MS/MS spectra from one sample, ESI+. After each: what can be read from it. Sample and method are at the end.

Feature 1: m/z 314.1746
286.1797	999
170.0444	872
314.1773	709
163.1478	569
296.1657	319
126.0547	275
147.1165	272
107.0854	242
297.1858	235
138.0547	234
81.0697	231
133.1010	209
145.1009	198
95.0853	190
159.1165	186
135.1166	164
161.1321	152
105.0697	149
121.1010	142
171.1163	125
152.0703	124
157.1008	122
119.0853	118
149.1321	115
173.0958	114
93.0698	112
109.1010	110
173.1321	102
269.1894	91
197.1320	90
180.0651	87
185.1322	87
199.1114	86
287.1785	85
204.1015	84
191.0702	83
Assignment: Precursor loses CO to 286.1797. Small ions: 173.1321 C13H17+, 171.1163 C13H15+, 163.1478 C12H19+, 161.1321 C12H17+, 159.1165 C12H15+, 157.1008 C12H13+, 152.0703 C8H10NO2+, 149.1321 C11H17+, 147.1165 C11H15+, 145.1009 C11H13+, 138.0547 C7H8NO2+, 135.1166 C10H15+, 133.1010 C10H13+, 126.0547 C6H8NO2+, 119.0853 C9H11+, 109.1010 C8H13+, 107.0854 C8H11+, 105.0697 C8H9+, 95.0853 C7H11+, 93.0698 C7H9+, 81.0697 C6H9+. Observed at 4.9 min.

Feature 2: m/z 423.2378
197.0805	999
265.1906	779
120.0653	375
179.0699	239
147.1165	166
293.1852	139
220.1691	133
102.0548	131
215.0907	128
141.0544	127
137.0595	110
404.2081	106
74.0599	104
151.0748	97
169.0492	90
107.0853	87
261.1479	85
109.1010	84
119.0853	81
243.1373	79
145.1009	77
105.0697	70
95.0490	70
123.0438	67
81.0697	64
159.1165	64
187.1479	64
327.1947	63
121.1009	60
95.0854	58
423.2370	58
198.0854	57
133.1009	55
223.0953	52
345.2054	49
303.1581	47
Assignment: Ion formula probably C23H35O7+. This ion alone may not settle the call. Estimated probability 0.58. Observed at 4.9 min.
Peak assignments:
m/z 423.2370 precursor
m/z 345.2054 C21H29O4+ (loss of C2H6O3)
m/z 327.1947 C21H27O3+ (loss of C2H8O4)
m/z 303.1581 C18H23O4+ (loss of C5H12O3)
m/z 261.1479 C16H21O3+ (loss of C7H14O4)
m/z 243.1373 C16H19O2+ (loss of C7H16O5)
m/z 223.0953 C12H15O4+
m/z 215.0907 C10H15O5+
m/z 197.0805 C10H13O4+
m/z 187.1479 C14H19+
m/z 179.0699 C10H11O3+
m/z 169.0492 C8H9O4+
m/z 159.1165 C12H15+
m/z 151.0748 C9H11O2+
m/z 147.1165 C11H15+
m/z 145.1009 C11H13+
m/z 141.0544 C7H9O3+
m/z 137.0595 C8H9O2+
m/z 133.1009 C10H13+
m/z 123.0438 C7H7O2+
m/z 119.0853 C9H11+
m/z 109.1010 C8H13+
m/z 107.0853 C8H11+
m/z 105.0697 C8H9+
m/z 95.0854 C7H11+
m/z 95.0490 C6H7O+
m/z 81.0697 C6H9+

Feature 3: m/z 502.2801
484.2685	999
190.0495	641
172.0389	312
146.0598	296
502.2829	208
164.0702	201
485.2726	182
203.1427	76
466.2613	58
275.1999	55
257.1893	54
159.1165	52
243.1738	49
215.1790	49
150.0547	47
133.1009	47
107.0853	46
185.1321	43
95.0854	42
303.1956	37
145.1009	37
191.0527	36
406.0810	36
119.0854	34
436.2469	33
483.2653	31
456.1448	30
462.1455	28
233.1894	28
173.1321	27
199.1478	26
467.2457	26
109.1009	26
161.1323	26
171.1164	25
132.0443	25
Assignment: C28H40NO7+; most likely C28H39NO7 as [M+H]+. No structure assigned. Estimated probability 0.88. Observed at 4.9 min.
Peak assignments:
m/z 502.2829 precursor
m/z 484.2685 C28H38NO6+ (loss of H2O)
m/z 275.1999 C18H27O2+
m/z 257.1893 C18H25O+
m/z 243.1738 C17H23O+
m/z 215.1790 C16H23+
m/z 203.1427 C14H19O+
m/z 190.0495 C10H8NO3+
m/z 185.1321 C14H17+
m/z 172.0389 C10H6NO2+
m/z 164.0702 C9H10NO2+
m/z 159.1165 C12H15+
m/z 150.0547 C8H8NO2+
m/z 146.0598 C9H8NO+
m/z 133.1009 C10H13+
m/z 107.0853 C8H11+
m/z 95.0854 C7H11+

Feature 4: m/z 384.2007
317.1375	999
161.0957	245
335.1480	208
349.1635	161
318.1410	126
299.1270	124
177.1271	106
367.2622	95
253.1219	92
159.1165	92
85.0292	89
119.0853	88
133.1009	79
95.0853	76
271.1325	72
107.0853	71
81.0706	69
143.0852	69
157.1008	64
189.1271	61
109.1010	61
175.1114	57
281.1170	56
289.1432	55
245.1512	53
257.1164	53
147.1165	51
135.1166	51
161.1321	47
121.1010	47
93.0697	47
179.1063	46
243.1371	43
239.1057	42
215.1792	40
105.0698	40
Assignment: Ion formula probably C19H30NO7+. A better scan would help confirm this. Estimated probability 0.82. Observed at 4.9 min.
Peak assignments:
m/z 349.1635 C19H25O6+ (loss of H2O + NH3)
m/z 335.1480 C18H23O6+ (loss of CH7NO)
m/z 317.1375 C18H21O5+ (loss of CH9NO2)
m/z 299.1270 C18H19O4+ (loss of CH11NO3)
m/z 289.1432 C17H21O4+ (loss of C2H9NO3)
m/z 281.1170 C18H17O3+ (loss of CH13NO4)
m/z 271.1325 C17H19O3+ (loss of C2H11NO4)
m/z 257.1164 C16H17O3+ (loss of C3H13NO4)
m/z 253.1219 C17H17O2+ (loss of C2H13NO5)
m/z 243.1371 C16H19O2+ (loss of C3H11NO5)
m/z 239.1057 C16H15O2+ (loss of C3H15NO5)
m/z 215.1792 C16H23+ (loss of C3H7NO7)
m/z 189.1271 C13H17O+ (loss of C6H13NO6)
m/z 179.1063 C11H15O2+
m/z 177.1271 C12H17O+
m/z 175.1114 C12H15O+
m/z 161.1321 C12H17+
m/z 161.0957 C11H13O+
m/z 159.1165 C12H15+
m/z 157.1008 C12H13+
m/z 147.1165 C11H15+
m/z 143.0852 C11H11+
m/z 135.1166 C10H15+
m/z 133.1009 C10H13+
m/z 119.0853 C9H11+
m/z 109.1010 C8H13+
m/z 107.0853 C8H11+
m/z 95.0853 C7H11+
m/z 93.0697 C7H9+
m/z 85.0292 C4H5O2+
m/z 81.0706 C6H9+

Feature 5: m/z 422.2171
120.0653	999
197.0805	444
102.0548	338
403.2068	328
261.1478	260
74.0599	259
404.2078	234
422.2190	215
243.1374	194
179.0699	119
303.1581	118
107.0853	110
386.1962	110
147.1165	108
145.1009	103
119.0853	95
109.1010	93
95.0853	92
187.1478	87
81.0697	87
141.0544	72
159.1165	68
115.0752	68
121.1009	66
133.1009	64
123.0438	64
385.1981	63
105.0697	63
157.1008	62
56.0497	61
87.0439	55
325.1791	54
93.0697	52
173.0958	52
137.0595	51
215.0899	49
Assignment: Ion formula probably C22H32NO7+. Estimated probability 0.85. Observed at 4.9 min.
Peak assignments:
m/z 422.2190 precursor
m/z 386.1962 C22H28NO5+ (loss of 2 H2O)
m/z 325.1791 C21H25O3+ (loss of CH7NO4)
m/z 303.1581 C18H23O4+ (loss of C4H9NO3)
m/z 261.1478 C16H21O3+ (loss of C6H11NO4)
m/z 243.1374 C16H19O2+ (loss of C6H13NO5)
m/z 197.0805 C10H13O4+
m/z 187.1478 C14H19+
m/z 179.0699 C10H11O3+
m/z 173.0958 C12H13O+
m/z 159.1165 C12H15+
m/z 157.1008 C12H13+
m/z 147.1165 C11H15+
m/z 145.1009 C11H13+
m/z 141.0544 C7H9O3+
m/z 137.0595 C8H9O2+
m/z 133.1009 C10H13+
m/z 123.0438 C7H7O2+
m/z 120.0653 C4H10NO3+
m/z 119.0853 C9H11+
m/z 115.0752 C6H11O2+
m/z 109.1010 C8H13+
m/z 107.0853 C8H11+
m/z 105.0697 C8H9+
m/z 102.0548 C4H8NO2+
m/z 95.0853 C7H11+
m/z 93.0697 C7H9+
m/z 87.0439 C4H7O2+
m/z 81.0697 C6H9+
m/z 74.0599 C3H8NO+
m/z 56.0497 C3H6N+

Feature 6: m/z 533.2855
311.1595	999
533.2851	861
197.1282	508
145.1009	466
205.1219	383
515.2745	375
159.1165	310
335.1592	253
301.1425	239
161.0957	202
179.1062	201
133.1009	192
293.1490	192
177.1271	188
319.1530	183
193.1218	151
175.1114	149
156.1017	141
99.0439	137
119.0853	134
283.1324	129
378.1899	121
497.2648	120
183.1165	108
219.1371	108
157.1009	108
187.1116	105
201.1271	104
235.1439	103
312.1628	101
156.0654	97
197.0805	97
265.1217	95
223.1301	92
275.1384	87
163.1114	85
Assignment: Candidate ion formulas, none certain: C28H41N2O8+ 0.52. Top candidate: [M+H]+ of C28H40N2O8. If C28H41N2O8+: peaks explained: 515.2745 C28H39N2O7+, 497.2648 C28H37N2O6+, 378.1899 C20H28NO6+, 335.1592 C17H23N2O5+, 319.1530 C18H23O5+, 311.1595 C15H23N2O5+, 301.1425 C18H21O4+, 293.1490 C15H21N2O4+, 283.1324 C18H19O3+, 275.1384 C15H19N2O3+, 265.1217 C18H17O2+, 235.1439 C13H19N2O2+, 219.1371 C14H19O2+, 205.1219 C13H17O2+, 201.1271 C14H17O+, 197.1282 C10H17N2O2+, 197.0805 C10H13O4+, 193.1218 C12H17O2+, 187.1116 C13H15O+, 183.1165 C14H15+, 179.1062 C11H15O2+, 177.1271 C12H17O+, 175.1114 C12H15O+, 163.1114 C11H15O+, 161.0957 C11H13O+, 159.1165 C12H15+, 157.1009 C12H13+, 156.1017 C8H14NO2+, 156.0654 C7H10NO3+, 145.1009 C11H13+, 133.1009 C10H13+, 119.0853 C9H11+, 99.0439 C5H7O2+. Precursor loses H2O to 515.2745, 2 H2O to 497.2648. Observed at 5.0 min.

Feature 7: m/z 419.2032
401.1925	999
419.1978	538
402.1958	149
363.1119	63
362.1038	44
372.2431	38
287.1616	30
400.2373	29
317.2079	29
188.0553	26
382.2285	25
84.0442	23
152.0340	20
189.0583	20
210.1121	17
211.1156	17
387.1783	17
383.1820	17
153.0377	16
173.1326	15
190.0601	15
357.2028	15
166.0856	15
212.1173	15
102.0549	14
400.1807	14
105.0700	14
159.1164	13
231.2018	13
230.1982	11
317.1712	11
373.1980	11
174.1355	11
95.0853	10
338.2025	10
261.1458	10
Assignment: Precursor loses H2O to 401.1925. Observed at 5.0 min.

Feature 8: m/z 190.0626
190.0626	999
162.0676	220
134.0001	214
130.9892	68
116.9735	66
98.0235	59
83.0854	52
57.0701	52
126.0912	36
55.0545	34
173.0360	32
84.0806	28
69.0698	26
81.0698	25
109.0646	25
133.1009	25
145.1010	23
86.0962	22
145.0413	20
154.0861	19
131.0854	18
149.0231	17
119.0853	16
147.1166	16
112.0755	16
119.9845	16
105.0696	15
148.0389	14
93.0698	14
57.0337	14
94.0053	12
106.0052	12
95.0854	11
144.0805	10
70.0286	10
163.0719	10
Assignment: C8H13ClNO2+; most likely C8H12ClNO2 as [M+H]+. No structure assigned. Estimated probability 0.77. Observed at 5.0 min.
Peak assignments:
m/z 190.0626 precursor
m/z 173.0360 C8H10ClO2+ (loss of NH3)
m/z 162.0676 C7H13ClNO+ (loss of CO)
m/z 154.0861 C8H12NO2+ (loss of HCl)
m/z 145.0413 C7H10ClO+ (loss of CH3NO)
m/z 134.0001 C4H5ClNO2+ (loss of C4H8)
m/z 130.9892 C5H4ClO2+ (loss of C3H9N)
m/z 126.0912 C7H12NO+ (loss of CHClO)
m/z 119.9845 C3H3ClNO2+ (loss of C5H10)
m/z 116.9735 C4H2ClO2+ (loss of C4H11N)
m/z 112.0755 C6H10NO+ (loss of C2H3ClO)
m/z 109.0646 C7H9O+ (loss of CH4ClNO)
m/z 106.0052 C3H5ClNO+ (loss of C5H8O)
m/z 105.0696 C8H9+ (loss of H4ClNO2)
m/z 98.0235 C4H4NO2+ (loss of C4H9Cl)
m/z 95.0854 C7H11+ (loss of CH2ClNO2)
m/z 94.0053 C2H5ClNO+ (loss of C6H8O)
m/z 93.0698 C7H9+ (loss of CH4ClNO2)
m/z 86.0962 C5H12N+ (loss of C3HClO2)
m/z 84.0806 C5H10N+ (loss of C3H3ClO2)
m/z 83.0854 C6H11+ (loss of C2H2ClNO2)
m/z 81.0698 C6H9+ (loss of C2H4ClNO2)
m/z 70.0286 C3H4NO+ (loss of C5H9ClO)
m/z 69.0698 C5H9+ (loss of C3H4ClNO2)
m/z 57.0701 C4H9+ (loss of C4H4ClNO2)
m/z 57.0337 C3H5O+ (loss of C5H8ClNO)
m/z 55.0545 C4H7+ (loss of C4H6ClNO2)

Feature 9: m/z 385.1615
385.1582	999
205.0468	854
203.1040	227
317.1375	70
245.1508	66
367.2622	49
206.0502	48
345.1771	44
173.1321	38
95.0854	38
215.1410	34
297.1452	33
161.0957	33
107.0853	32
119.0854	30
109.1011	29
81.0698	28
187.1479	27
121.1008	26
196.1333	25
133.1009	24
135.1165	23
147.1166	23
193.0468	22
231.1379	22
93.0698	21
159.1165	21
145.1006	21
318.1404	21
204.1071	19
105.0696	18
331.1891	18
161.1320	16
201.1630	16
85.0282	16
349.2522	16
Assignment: No confident match or formula. Observed at 5.0 min.

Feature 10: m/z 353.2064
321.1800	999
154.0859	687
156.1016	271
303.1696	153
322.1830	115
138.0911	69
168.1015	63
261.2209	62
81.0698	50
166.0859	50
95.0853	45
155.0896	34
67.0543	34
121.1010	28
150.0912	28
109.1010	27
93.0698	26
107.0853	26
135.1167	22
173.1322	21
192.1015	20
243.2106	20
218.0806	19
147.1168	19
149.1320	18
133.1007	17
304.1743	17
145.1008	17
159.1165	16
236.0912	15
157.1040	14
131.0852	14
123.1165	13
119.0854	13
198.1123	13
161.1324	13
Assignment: Ion formula probably C18H29N2O5+. Estimated probability 0.76. Observed at 5.0 min.
Peak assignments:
m/z 321.1800 C17H25N2O4+ (loss of CH4O)
m/z 303.1696 C17H23N2O3+ (loss of CH6O2)
m/z 168.1015 C9H14NO2+ (loss of C9H15NO3)
m/z 166.0859 C9H12NO2+ (loss of C9H17NO3)
m/z 156.1016 C8H14NO2+ (loss of C10H15NO3)
m/z 154.0859 C8H12NO2+ (loss of C10H17NO3)
m/z 138.0911 C8H12NO+
m/z 95.0853 C7H11+
m/z 81.0698 C6H9+

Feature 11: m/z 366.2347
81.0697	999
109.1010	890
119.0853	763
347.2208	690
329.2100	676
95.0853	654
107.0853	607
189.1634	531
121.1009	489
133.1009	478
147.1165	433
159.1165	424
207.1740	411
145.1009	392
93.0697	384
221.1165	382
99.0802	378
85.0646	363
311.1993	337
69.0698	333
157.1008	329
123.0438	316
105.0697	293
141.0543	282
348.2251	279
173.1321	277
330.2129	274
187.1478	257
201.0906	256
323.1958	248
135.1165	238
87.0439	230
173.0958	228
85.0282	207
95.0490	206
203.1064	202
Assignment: C21H33O5+; most likely C21H32O5 as [M+H]+. No structure assigned. The selected precursor is its M+1 isotope peak. Estimated probability 0.79. Observed at 4.9 min.

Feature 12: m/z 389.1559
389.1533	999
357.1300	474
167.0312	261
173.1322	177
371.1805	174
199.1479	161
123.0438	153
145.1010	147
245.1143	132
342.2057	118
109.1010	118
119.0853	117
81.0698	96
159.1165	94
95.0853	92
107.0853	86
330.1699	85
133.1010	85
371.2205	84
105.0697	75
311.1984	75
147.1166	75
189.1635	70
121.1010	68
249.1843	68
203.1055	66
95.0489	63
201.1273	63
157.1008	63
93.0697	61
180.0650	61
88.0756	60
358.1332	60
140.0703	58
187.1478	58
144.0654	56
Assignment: Precursor loses CH4O to 357.1300. Small ions: 173.1322 C13H17+, 159.1165 C12H15+, 157.1008 C12H13+, 147.1166 C11H15+, 145.1010 C11H13+, 144.0654 C6H10NO3+, 140.0703 C7H10NO2+, 133.1010 C10H13+, 123.0438 C7H7O2+, 119.0853 C9H11+, 109.1010 C8H13+, 107.0853 C8H11+, 105.0697 C8H9+, 95.0853 C7H11+, 95.0489 C6H7O+, 93.0697 C7H9+, 88.0756 C4H10NO+, 81.0698 C6H9+. Observed at 4.9 min.

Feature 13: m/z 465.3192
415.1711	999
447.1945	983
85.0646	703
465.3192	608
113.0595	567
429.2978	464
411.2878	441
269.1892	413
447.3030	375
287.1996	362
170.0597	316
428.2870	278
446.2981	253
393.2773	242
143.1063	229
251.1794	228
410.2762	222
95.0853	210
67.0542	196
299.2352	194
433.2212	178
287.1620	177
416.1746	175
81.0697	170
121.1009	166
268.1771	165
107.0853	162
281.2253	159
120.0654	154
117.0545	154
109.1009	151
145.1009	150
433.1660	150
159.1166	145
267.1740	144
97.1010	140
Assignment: C27H45O6+; most likely C27H44O6 as [M+H]+. No structure assigned. Estimated probability 0.78. Observed at 5.0 min.
Peak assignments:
m/z 465.3192 precursor
m/z 429.2978 C27H41O4+ (loss of 2 H2O)
m/z 411.2878 C27H39O3+ (loss of 3 H2O)
m/z 393.2773 C27H37O2+ (loss of H8O4)
m/z 287.1996 C19H27O2+ (loss of C8H18O4)
m/z 251.1794 C19H23+
m/z 159.1166 C12H15+
m/z 145.1009 C11H13+
m/z 143.1063 C8H15O2+
m/z 117.0545 C5H9O3+
m/z 113.0595 C6H9O2+
m/z 109.1009 C8H13+
m/z 107.0853 C8H11+
m/z 97.1010 C7H13+
m/z 95.0853 C7H11+
m/z 85.0646 C5H9O+
m/z 81.0697 C6H9+
m/z 67.0542 C5H7+

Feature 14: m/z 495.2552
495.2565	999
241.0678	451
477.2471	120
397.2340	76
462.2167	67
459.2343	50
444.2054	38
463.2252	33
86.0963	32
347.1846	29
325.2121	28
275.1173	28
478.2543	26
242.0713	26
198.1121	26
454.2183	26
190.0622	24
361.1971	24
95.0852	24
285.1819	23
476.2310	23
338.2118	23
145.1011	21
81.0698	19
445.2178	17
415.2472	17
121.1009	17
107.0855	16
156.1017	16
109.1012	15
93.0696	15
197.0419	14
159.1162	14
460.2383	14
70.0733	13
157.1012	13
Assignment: Precursor loses 2 H2O to 459.2343. Small ions: 95.0852 C7H11+, 86.0963 C5H12N+. Observed at 5.0 min.

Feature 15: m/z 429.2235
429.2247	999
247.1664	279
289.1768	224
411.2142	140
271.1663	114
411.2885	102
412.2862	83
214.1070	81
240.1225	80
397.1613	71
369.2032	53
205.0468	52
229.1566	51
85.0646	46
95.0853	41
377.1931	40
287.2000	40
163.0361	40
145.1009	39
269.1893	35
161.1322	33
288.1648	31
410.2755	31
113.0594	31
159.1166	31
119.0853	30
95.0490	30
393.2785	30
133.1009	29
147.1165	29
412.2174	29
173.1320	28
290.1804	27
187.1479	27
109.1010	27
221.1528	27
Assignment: C23H34NaO6+; most likely C23H34O6 as [M+Na]+. No structure assigned. Estimated probability 0.88. Observed at 5.0 min.
Peak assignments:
m/z 429.2247 precursor
m/z 411.2142 C23H32NaO5+ (loss of H2O)
m/z 377.1931 C19H30NaO6+ (loss of C4H4)
m/z 369.2032 C21H30NaO4+ (loss of C2H4O2)
m/z 289.1768 C16H26NaO3+ (loss of C7H8O3)
m/z 287.2000 C19H27O2+ (loss of C4H7NaO4)
m/z 271.1663 C16H24NaO2+ (loss of C7H10O4)
m/z 269.1893 C19H25O+ (loss of C4H9NaO5)
m/z 247.1664 C14H24NaO2+ (loss of C9H10O4)
m/z 229.1566 C14H22NaO+
m/z 221.1528 C14H21O2+
m/z 205.0468 C9H10NaO4+
m/z 187.1479 C14H19+
m/z 173.1320 C13H17+
m/z 163.0361 C7H8NaO3+
m/z 161.1322 C12H17+
m/z 159.1166 C12H15+
m/z 147.1165 C11H15+
m/z 145.1009 C11H13+
m/z 133.1009 C10H13+
m/z 119.0853 C9H11+
m/z 113.0594 C6H9O2+
m/z 109.1010 C8H13+
m/z 95.0853 C7H11+
m/z 95.0490 C6H7O+
m/z 85.0646 C5H9O+

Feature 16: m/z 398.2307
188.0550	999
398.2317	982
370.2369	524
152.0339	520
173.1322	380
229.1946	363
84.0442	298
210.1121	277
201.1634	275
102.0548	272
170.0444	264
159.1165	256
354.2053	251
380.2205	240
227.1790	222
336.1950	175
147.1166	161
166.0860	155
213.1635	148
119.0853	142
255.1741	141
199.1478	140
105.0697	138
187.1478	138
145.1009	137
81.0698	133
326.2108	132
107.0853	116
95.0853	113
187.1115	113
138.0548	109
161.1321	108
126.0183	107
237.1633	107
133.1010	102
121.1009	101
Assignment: C24H32NO4+; most likely C24H31NO4 as [M+H]+. No structure assigned. Class: Pyrrolines. Estimated probability 0.91. Observed at 4.9 min.
Peak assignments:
m/z 398.2317 precursor
m/z 380.2205 C24H30NO3+ (loss of H2O)
m/z 370.2369 C23H32NO3+ (loss of CO)
m/z 354.2053 C22H28NO3+ (loss of C2H4O)
m/z 336.1950 C22H26NO2+ (loss of C2H6O2)
m/z 326.2108 C21H28NO2+ (loss of C3H4O2)
m/z 255.1741 C18H23O+ (loss of C6H9NO3)
m/z 237.1633 C18H21+ (loss of C6H11NO4)
m/z 229.1946 C17H25+ (loss of C7H7NO4)
m/z 227.1790 C17H23+ (loss of C7H9NO4)
m/z 213.1635 C16H21+ (loss of C8H11NO4)
m/z 210.1121 C11H16NO3+ (loss of C13H16O)
m/z 201.1634 C15H21+ (loss of C9H11NO4)
m/z 199.1478 C15H19+ (loss of C9H13NO4)
m/z 187.1478 C14H19+
m/z 187.1115 C13H15O+
m/z 173.1322 C13H17+
m/z 170.0444 C7H8NO4+
m/z 166.0860 C9H12NO2+
m/z 161.1321 C12H17+
m/z 159.1165 C12H15+
m/z 152.0339 C7H6NO3+
m/z 147.1166 C11H15+
m/z 145.1009 C11H13+
m/z 138.0548 C7H8NO2+
m/z 133.1010 C10H13+
m/z 126.0183 C5H4NO3+
m/z 119.0853 C9H11+
m/z 107.0853 C8H11+
m/z 105.0697 C8H9+
m/z 102.0548 C4H8NO2+
m/z 95.0853 C7H11+
m/z 84.0442 C4H6NO+
m/z 81.0698 C6H9+
Ranked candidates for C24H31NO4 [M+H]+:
Altercrasin E, CC=CC1C=C2C=CC3CC(C)CCC3C2(C)C(=O)C12C(=O)NC(C(C)O)C2=O (15%)
CC=CC=CC1C=CC2CC(C)C=CC2C1(C)C(O)=C1C(=O)NC(C(C)O)C1=O (in silico) (10%)
none of these (75%)

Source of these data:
Source: Alternaria
Acquired on: Q Exactive
Sample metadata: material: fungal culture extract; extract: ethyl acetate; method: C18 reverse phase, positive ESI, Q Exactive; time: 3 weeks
Project: Chemical and Genetic Fungal Diversity
